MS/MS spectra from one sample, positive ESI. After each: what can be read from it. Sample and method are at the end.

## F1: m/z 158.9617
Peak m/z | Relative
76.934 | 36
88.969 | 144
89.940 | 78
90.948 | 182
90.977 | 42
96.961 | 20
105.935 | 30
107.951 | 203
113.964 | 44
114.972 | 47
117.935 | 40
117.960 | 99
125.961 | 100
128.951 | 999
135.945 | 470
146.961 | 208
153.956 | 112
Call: Likely inorganic or metal-containing ion. (p = 0.80). Eluted at 236 s.

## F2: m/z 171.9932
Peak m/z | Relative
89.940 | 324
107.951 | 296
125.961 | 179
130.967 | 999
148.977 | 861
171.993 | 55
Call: Likely inorganic or metal-containing ion. (p = 0.80). Eluted at 241 s.

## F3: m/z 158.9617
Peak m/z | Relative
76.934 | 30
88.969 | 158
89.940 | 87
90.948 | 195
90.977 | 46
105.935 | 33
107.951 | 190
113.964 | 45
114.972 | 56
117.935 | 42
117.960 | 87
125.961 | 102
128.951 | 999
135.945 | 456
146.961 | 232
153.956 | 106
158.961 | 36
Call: Likely inorganic or metal-containing ion. (p = 0.80). Eluted at 242 s.

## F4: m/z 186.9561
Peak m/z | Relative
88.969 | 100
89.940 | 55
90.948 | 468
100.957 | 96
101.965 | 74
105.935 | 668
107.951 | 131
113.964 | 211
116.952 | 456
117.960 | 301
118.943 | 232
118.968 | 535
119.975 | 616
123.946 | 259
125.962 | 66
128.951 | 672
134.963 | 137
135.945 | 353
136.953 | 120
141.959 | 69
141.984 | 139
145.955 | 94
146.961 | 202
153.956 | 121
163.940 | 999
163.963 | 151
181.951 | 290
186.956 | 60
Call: Likely inorganic or metal-containing ion. (p = 0.80). Eluted at 243 s.

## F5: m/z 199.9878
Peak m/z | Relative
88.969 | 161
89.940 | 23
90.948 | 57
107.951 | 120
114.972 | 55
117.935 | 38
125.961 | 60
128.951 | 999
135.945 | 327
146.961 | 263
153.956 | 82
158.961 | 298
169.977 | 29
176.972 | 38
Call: Likely inorganic or metal-containing ion. (p = 0.80). Eluted at 243 s.

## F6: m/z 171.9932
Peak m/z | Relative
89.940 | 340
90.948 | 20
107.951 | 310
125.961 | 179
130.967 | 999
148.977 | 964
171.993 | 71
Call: Likely inorganic or metal-containing ion. (p = 0.80). Eluted at 246 s.

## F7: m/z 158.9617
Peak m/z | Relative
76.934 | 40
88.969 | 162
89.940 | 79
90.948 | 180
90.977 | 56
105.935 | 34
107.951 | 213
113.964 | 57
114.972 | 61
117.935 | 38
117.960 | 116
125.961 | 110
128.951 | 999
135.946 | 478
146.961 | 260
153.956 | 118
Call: Likely inorganic or metal-containing ion. (p = 0.80). Eluted at 247 s.

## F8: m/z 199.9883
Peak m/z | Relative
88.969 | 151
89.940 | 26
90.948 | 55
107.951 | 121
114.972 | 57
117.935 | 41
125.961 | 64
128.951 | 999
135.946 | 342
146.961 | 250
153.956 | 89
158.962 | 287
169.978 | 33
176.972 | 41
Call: Likely inorganic or metal-containing ion. (p = 0.80). Eluted at 248 s.

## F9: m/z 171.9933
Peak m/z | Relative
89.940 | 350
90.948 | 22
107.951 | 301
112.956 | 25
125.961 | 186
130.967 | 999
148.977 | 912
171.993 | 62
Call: Likely inorganic or metal-containing ion. (p = 0.80). Eluted at 251 s.

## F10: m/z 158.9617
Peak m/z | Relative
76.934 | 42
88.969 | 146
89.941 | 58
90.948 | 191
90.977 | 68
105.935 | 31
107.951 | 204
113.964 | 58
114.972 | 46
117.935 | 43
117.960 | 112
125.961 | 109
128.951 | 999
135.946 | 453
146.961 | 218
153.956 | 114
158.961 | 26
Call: Likely inorganic or metal-containing ion. (p = 0.80). Eluted at 252 s.

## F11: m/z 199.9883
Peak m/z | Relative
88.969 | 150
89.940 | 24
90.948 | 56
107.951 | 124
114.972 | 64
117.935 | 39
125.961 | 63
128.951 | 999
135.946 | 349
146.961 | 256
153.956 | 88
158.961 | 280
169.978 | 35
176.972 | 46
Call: Likely inorganic or metal-containing ion. (p = 0.80). Eluted at 253 s.

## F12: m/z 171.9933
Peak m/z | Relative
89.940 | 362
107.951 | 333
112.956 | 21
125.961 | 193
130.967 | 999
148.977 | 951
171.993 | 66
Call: Likely inorganic or metal-containing ion. (p = 0.80). Eluted at 256 s.

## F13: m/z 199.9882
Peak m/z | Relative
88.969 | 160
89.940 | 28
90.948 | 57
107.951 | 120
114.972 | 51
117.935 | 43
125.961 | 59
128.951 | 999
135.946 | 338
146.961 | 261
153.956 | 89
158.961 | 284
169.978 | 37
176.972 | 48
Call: Likely inorganic or metal-containing ion. (p = 0.80). Eluted at 259 s.

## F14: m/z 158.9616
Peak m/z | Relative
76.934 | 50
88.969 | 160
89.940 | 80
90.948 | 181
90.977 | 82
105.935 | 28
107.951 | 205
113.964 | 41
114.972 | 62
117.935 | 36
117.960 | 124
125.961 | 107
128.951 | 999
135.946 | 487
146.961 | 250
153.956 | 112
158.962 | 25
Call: Likely inorganic or metal-containing ion. (p = 0.80). Eluted at 262 s.

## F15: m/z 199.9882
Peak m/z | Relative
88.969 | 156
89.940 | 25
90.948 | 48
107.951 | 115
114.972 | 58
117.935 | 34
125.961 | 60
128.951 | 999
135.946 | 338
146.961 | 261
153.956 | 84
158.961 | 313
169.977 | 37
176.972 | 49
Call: Likely inorganic or metal-containing ion. (p = 0.80). Eluted at 264 s.

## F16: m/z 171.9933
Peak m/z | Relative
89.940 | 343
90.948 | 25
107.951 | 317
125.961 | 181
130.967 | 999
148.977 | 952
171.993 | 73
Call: Likely inorganic or metal-containing ion. (p = 0.80). Eluted at 267 s.

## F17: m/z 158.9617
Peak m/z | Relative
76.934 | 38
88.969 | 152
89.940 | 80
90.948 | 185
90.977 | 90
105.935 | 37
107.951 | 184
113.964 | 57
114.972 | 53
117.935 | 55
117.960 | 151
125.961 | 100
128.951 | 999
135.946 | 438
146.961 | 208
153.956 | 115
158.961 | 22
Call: Likely inorganic or metal-containing ion. (p = 0.80). Eluted at 267 s.

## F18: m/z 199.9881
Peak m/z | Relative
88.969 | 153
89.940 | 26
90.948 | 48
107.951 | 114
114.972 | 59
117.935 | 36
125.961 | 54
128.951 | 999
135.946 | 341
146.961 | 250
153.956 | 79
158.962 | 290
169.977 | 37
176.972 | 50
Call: Likely inorganic or metal-containing ion. (p = 0.80). Eluted at 270 s.

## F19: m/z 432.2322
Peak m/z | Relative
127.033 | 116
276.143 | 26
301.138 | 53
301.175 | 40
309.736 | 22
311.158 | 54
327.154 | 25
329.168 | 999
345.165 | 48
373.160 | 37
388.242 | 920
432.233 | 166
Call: Ion formula probably C23H34N3O3S+. (p = 0.76). Eluted at 270 s.
Assigned peaks: m/z 127.033 C5H7N2S+; m/z 301.138 C17H21N2OS+ loss of C6H13NO2; m/z 301.175 C18H25N2S+ loss of C5H9NO3; m/z 311.158 C19H23N2S+ loss of C4H11NO3; m/z 329.168 C19H25N2OS+ loss of C4H9NO2; m/z 345.165 C19H25N2O2S+ loss of C4H9NO; m/z 388.242 C22H34N3OS+ loss of CO2; m/z 432.233 C23H34N3O3S+ precursor

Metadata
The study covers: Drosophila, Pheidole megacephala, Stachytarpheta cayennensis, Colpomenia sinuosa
MS platform: Q Exactive
Preparation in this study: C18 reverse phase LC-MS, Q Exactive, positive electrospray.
Run details: latitude and longitude as deposited: 21.64 N, 158.07 W; method: C18 reverse phase, positive mode, Q Exactive; material: insect; extract: methanol-water (4:1)
Project: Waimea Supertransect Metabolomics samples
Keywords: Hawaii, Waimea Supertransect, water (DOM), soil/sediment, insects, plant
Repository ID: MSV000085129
